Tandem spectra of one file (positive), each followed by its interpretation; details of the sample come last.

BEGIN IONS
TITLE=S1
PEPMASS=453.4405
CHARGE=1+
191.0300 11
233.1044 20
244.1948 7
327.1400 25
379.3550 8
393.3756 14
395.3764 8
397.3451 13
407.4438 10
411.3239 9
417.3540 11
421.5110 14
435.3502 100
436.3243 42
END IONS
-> Ion formula probably C28H57N2O2+. A better scan would help confirm this. Some main peaks are unassigned, so the spectrum may be mixed. tR 29.5 min.

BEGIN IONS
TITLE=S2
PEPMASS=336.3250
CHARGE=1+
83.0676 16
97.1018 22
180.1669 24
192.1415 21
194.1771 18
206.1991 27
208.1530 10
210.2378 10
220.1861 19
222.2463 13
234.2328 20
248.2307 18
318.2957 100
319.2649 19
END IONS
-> Ion formula probably C22H42NO+. A better scan would help confirm this. Some main peaks are unassigned, so the spectrum may be mixed. tR 29.2 min.

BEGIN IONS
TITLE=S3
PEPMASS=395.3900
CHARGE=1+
95.0854 43 C7H11+
97.1011 57 C7H13+
109.1010 100 C8H13+
111.1167 64 C8H15+
123.1166 73 C9H15+
125.1323 27 C9H17+
127.1114 16 C8H15O+
137.1322 50 C10H17+
149.1322 20 C11H17+
151.1478 58 C11H19+
165.1633 22 C12H21+
179.1792 10 C13H23+
191.1790 23 C14H23+
193.1945 12 C14H25+
END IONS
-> Ion C26H51O2+, likely [M+H]+ of C26H50O2; structure open. tR 29.3 min.

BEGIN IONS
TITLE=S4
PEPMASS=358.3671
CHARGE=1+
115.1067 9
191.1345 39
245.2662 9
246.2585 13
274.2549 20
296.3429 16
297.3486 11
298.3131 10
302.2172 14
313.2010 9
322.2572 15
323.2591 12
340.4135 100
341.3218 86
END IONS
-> Ion formula probably C22H48NO2+. tR 29.4 min.

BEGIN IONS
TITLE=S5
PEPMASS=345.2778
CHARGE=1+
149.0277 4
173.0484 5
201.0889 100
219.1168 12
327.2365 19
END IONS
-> The ion is C23H37O2+. A better scan would help confirm this. Some main peaks are unassigned, so the spectrum may be mixed. tR 29.5 min.

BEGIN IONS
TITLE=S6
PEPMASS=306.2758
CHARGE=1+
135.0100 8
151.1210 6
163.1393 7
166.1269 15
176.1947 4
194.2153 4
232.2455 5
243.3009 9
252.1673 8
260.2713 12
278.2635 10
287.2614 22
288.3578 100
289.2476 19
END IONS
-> Ion formula probably C18H37NNaO+. This ion alone may not settle the call. Some main peaks are unassigned, so the spectrum may be mixed. tR 29.3 min.

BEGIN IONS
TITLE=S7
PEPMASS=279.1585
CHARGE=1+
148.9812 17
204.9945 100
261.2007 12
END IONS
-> The ion is C16H23O4+. A better scan would help confirm this. Some main peaks are unassigned, so the spectrum may be mixed. tR 29.2 min.

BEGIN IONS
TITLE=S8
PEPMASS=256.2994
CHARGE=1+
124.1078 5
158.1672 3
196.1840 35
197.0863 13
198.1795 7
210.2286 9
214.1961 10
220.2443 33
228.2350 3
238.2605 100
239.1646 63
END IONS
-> Ion formula probably C17H38N+. Some main peaks are unassigned, so the spectrum may be mixed. tR 29.4 min.

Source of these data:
Source: Homo sapiens
Mass spectrometer: LTQ Orbitrap Velos
Treatment: icMERS-CoV infection
Method: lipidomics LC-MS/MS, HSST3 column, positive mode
Material: primary lung fibroblasts
Time: 48 h
Dataset: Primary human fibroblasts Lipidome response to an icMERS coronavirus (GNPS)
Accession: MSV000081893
